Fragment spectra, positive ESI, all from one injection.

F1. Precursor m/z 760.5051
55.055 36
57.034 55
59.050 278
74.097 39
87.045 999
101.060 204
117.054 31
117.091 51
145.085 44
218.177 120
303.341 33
By mass alone: 117.091 C6H13O2+, 101.060 C5H9O2+, 87.045 C4H7O2+, 57.034 C3H5O+. No confident formula. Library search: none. Retention time: 555 s.

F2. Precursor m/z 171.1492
55.055 97 C4H7+
72.045 920 C3H6NO+
83.086 236 C6H11+
89.071 999 C3H9N2O+
143.086 64
148.977 40
156.094 128
171.149 862 C9H19N2O+ precursor
Ion C9H19N2O+, likely [M+H]+ of C9H18N2O; structure open. Confidence 0.90. Retention time: 557 s.
Structure candidates for C9H18N2O [M+H]+, most likely first: 3-Cyclohexyl-1,1-dimethylurea, CN(C)C(=O)NC1CCCCC1 24% | not listed 76%

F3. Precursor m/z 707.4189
74.097 44
82.882 34
264.886 33
401.436 35
408.206 41
444.369 35
494.694 34
522.374 34
563.376 999 C27H56NaO10+
587.414 45 C30H60NaO9+
631.047 37
634.320 38
635.398 643 C30H60NaO12+
Ion C33H64NaO14+, likely [M+Na]+ of C33H64O14; structure open. Class: Carboxylic acids and derivatives. Another ion of the same compound would help confirm this. Confidence 0.84. Retention time: 561 s.

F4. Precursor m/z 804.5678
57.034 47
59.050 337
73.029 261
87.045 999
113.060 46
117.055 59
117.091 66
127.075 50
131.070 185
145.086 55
By mass alone: 145.086 C7H13O3+, 131.070 C6H11O3+, 127.075 C7H11O2+, 117.091 C6H13O2+, 117.055 C5H9O3+, 87.045 C4H7O2+, 73.029 C3H5O2+. No confident formula. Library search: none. Retention time: 562 s.

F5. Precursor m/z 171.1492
55.055 142 C4H7+
69.070 34
72.045 948 C3H6NO+
83.086 247 C6H11+
89.071 999 C3H9N2O+
128.062 66
129.070 139
131.086 34
142.078 61
143.086 433
148.976 39
156.093 142
171.149 866 C9H19N2O+ precursor
Ion C9H19N2O+, likely [M+H]+ of C9H18N2O; structure open. Confidence 0.89. Retention time: 563 s.
Structure candidates for C9H18N2O [M+H]+, most likely first: 3-Cyclohexyl-1,1-dimethylurea, CN(C)C(=O)NC1CCCCC1 24% | not listed 76%

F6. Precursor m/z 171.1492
55.055 110 C4H7+
72.045 879 C3H6NO+
83.086 252 C6H11+
89.071 999 C3H9N2O+
129.070 31
143.085 66
156.093 93
171.149 831 C9H19N2O+ precursor
Ion C9H19N2O+, likely [M+H]+ of C9H18N2O; structure open. Confidence 0.90. Retention time: 568 s.
Structure candidates for C9H18N2O [M+H]+, most likely first: 3-Cyclohexyl-1,1-dimethylurea, CN(C)C(=O)NC1CCCCC1 24% | not listed 76%

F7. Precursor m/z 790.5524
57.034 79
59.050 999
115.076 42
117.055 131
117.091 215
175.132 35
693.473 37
By mass alone: 117.091 C6H13O2+, 117.055 C5H9O3+. No confident formula. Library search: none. Retention time: 569 s.

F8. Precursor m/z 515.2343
57.071 53 C4H9+
59.050 86 C3H7O+
71.086 48 C5H11+
74.097 86 C4H12N+
89.060 105
95.085 72 C7H11+
109.101 64 C8H13+
147.117 49 C11H15+
222.184 44
238.101 74
250.102 382 C17H13FN+
276.118 237 C19H15FN+
291.699 58
292.148 110 C17H21FO3+•
303.336 56
306.129 58 C20H17FNO+
336.138 118 C24H18NO+
354.149 250 C24H20NO2+
362.153 54
396.197 999
422.174 186
[M+H]+ of C31H31FN2O4; best candidate, uncertain: CC(C)c1c(C(=O)Nc2ccccc2)c(-c2ccccc2)c(-c2ccc(F)cc2)n1CCC(O)CC(=O)O. Class: Pyrroles. Confidence 0.67. Retention time: 572 s.
Structure candidates for C31H31FN2O4 [M+H]+, most likely first: CC(C)c1c(C(=O)Nc2ccccc2)c(-c2ccccc2)c(-c2ccc(F)cc2)n1CCC(O)CC(=O)O 67% | not listed 33%

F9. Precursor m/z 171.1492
55.055 137 C4H7+
72.045 856 C3H6NO+
83.086 267 C6H11+
89.071 999 C3H9N2O+
143.086 101
156.093 83
171.149 860 C9H19N2O+ precursor
Ion C9H19N2O+, likely [M+H]+ of C9H18N2O; structure open. Confidence 0.89. Retention time: 574 s.
Structure candidates for C9H18N2O [M+H]+, most likely first: 3-Cyclohexyl-1,1-dimethylurea, CN(C)C(=O)NC1CCCCC1 24% | not listed 76%

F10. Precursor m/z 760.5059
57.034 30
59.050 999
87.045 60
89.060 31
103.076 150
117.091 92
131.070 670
By mass alone: 131.070 C6H11O3+, 117.091 C6H13O2+, 103.076 C5H11O2+, 87.045 C4H7O2+. No confident formula. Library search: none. Retention time: 575 s.

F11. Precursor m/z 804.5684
57.034 34
59.050 999 C3H7O+
87.081 38
103.076 99 C5H11O2+
117.055 39
117.091 107 C6H13O2+
131.070 487 C6H11O3+
218.991 30
Best ion formula, uncertain: C39H82NO15+. Confidence 0.69. Retention time: 577 s.
Structure candidates for C39H78O15 [M+NH4]+, most likely first: CC(O)COC(C)COC(C)COC(C)COC(C)COC(C)COC(C)COC(C)COC(C)COC(C)COC(C)COC(C)COC(C)C(=O)O (in silico) 11% | CC(O)COC(C)COC(C)COC(C)COC(C)COC(C)COC(C)COC(C)COC(C)COC(C)COC(C)COC(C)COCCC(=O)O 6% | not listed 83%

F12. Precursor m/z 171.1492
55.055 107 C4H7+
72.045 925 C3H6NO+
83.086 280 C6H11+
89.071 999 C3H9N2O+
143.086 92
156.094 83
171.149 865 C9H19N2O+ precursor
Ion C9H19N2O+, likely [M+H]+ of C9H18N2O; structure open. Confidence 0.90. Retention time: 580 s.
Structure candidates for C9H18N2O [M+H]+, most likely first: 3-Cyclohexyl-1,1-dimethylurea, CN(C)C(=O)NC1CCCCC1 24% | not listed 76%

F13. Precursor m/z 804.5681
57.034 58 C3H5O+
59.050 999 C3H7O+
73.065 40
89.060 42 C4H9O2+
101.114 32
103.076 107 C5H11O2+
115.076 38
117.091 106 C6H13O2+
128.078 37
131.070 461 C6H11O3+
155.886 32
175.132 40
219.038 157 C7H9NO7+•
303.186 31
303.318 32
312.273 36
340.210 33
Best ion formula, uncertain: C39H82NO15+. Confidence 0.69. Retention time: 583 s.
Structure candidates for C39H78O15 [M+NH4]+, most likely first: CC(O)COC(C)COC(C)COC(C)COC(C)COC(C)COC(C)COC(C)COC(C)COC(C)COC(C)COC(C)COC(C)C(=O)O (in silico) 11% | CC(O)COC(C)COC(C)COC(C)COC(C)COC(C)COC(C)COC(C)COC(C)COC(C)COC(C)COC(C)COCCC(=O)O 6% | not listed 83%

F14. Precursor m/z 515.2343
55.055 158 C4H7+
59.050 92 C3H7O+
74.097 83 C4H12N+
83.050 92 C5H7O+
89.060 69
101.060 503 C5H9O2+
105.034 242
120.045 74
123.024 213
183.081 65 C13H11O+
201.071 70 C13H10FO+
217.842 196
225.071 275
236.099 71
251.123 411 C18H16F+
274.123 62 C19H16NO+
277.101 91 C22H13+
279.118 112 C19H16FO+
294.127 63
295.136 72
296.145 59
302.117 135 C20H16NO2+
303.319 77
322.122 244
350.190 94 C26H24N+
362.118 145 C22H17FNO3+
368.201 71 C26H26NO+
376.168 90
378.187 257 C24H25FNO2+
396.196 205
401.183 98
404.164 143 C28H22NO2+
422.114 71
422.176 999
497.224 139 C31H30FN2O3+
515.239 251 C31H32FN2O4+ precursor
Best ion formula, uncertain: C31H32FN2O4+. Confidence 0.58. Retention time: 584 s.
Structure candidates for C31H31FN2O4 [M+H]+, most likely first: CC(C)c1c(C(=O)Nc2ccccc2)c(-c2ccccc2)c(-c2ccc(F)cc2)n1CCC(O)CC(=O)O 21% | not listed 79%

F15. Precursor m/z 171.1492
55.055 118 C4H7+
69.071 36
72.045 972 C3H6NO+
83.086 239 C6H11+
89.071 999 C3H9N2O+
143.086 66
156.093 90
171.149 791 C9H19N2O+ precursor
Ion C9H19N2O+, likely [M+H]+ of C9H18N2O; structure open. Confidence 0.89. Retention time: 585 s.
Structure candidates for C9H18N2O [M+H]+, most likely first: 3-Cyclohexyl-1,1-dimethylurea, CN(C)C(=O)NC1CCCCC1 24% | not listed 76%

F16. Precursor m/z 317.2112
55.055 109 C4H7+
57.070 135 C4H9+
67.055 95 C5H7+
69.070 121 C5H9+
71.049 82 C4H7O+
81.070 196 C6H9+
93.070 139 C7H9+
95.086 230 C7H11+
97.101 94 C7H13+
105.070 106 C8H9+
107.086 170 C8H11+
109.102 117 C8H13+
119.086 127 C9H11+
121.101 179 C9H13+
123.117 98 C9H15+
131.085 118 C10H11+
133.101 170 C10H13+
145.100 82
147.117 85 C11H15+
149.096 172 C10H13O+
157.102 96 C12H13+
159.116 150 C12H15+
161.095 82 C11H13O+
175.112 94 C12H15O+
187.111 172 C13H15O+
188.115 218
189.116 105
210.138 85
215.142 114
253.195 148 C19H25+
257.157 100
257.187 103
271.205 315
299.200 279
303.327 170
317.211 999 C20H29O3+ precursor
Composition C20H29O3+; not identified further. Confidence 1.00. Retention time: 587 s.
Structure candidates for C20H28O3 [M+H]+, most likely first: CC(C)c1ccc2c(c1)C(O)CC1C(C)(C(=O)O)CCCC21C 16% | C=CC1(C)CC2CCC3C(C)(C(=O)O)CCCC3(C)C2=CC1=O 6% | 7-oxo-13-epi-pimara-8,15-dien-18-oic acid, C=CC1(C)CCC2=C(C1)C(=O)CC1C(C)(C(=O)O)CCCC21C 5% | C=CC1(C)CCC2=C(CCC3C(C)(C(=O)O)CCCC23C)C1=O 4% | not listed 69%

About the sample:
Source given for the study: environmental samples
MS platform: Q Exactive HF
Preparation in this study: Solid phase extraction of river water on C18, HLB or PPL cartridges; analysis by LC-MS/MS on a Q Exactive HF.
Sample metadata: extract: PPL solid phase extraction; material: river water dissolved organic matter
Data set: Optimization of Solid Phase Extraction for non-targeted LC-MS/MS analysis of river dissolved organic matter
Keywords: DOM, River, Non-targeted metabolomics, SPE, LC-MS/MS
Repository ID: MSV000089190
